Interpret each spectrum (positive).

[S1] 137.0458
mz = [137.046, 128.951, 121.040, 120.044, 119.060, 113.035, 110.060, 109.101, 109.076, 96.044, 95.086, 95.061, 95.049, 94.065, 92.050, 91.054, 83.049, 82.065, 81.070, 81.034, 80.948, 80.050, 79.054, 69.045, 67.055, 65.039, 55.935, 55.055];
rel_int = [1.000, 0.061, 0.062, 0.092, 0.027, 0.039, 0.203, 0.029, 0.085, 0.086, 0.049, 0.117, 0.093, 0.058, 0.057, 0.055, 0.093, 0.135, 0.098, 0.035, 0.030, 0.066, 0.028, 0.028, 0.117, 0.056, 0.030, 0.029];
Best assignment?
Tentative composition C5H5N4O+. This spectrum alone may not be enough to confirm it. Eluted at 0.4 min.

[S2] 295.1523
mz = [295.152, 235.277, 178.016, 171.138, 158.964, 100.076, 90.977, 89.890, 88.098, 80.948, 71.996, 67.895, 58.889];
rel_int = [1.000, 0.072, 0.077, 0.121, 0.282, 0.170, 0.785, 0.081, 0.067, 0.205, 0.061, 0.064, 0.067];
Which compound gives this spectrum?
Fragments with one fitting formula: 171.138 C10H19O2+, 100.076 C5H10NO+. No confident formula. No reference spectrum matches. Eluted at 4.0 min.

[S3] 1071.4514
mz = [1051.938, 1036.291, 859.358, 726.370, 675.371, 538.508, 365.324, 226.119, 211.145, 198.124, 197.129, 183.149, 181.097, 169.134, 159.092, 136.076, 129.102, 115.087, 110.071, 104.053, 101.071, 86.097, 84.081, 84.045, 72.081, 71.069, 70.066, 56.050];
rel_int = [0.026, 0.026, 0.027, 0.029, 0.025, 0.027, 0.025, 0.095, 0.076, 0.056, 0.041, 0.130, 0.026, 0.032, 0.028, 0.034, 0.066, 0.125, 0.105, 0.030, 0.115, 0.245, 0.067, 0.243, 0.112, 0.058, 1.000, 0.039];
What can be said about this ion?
Fragments with one fitting formula: 129.102 C6H13N2O+, 115.087 C5H11N2O+, 110.071 C5H8N3+, 101.071 C4H9N2O+, 86.097 C5H12N+, 84.081 C5H10N+, 84.045 C4H6NO+, 72.081 C4H10N+, 70.066 C4H8N+. Possible markers: 86.097 (leucine or isoleucine immonium), 84.045 (glutamate or glutamine fragment), 70.066 (proline immonium). No confident formula. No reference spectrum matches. Eluted at 4.3 min.

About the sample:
Sample origin: Homo sapiens
Instrument: Q Exactive
Study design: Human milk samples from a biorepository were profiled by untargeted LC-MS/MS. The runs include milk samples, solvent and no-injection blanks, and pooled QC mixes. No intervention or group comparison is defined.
Material: human milk
Repository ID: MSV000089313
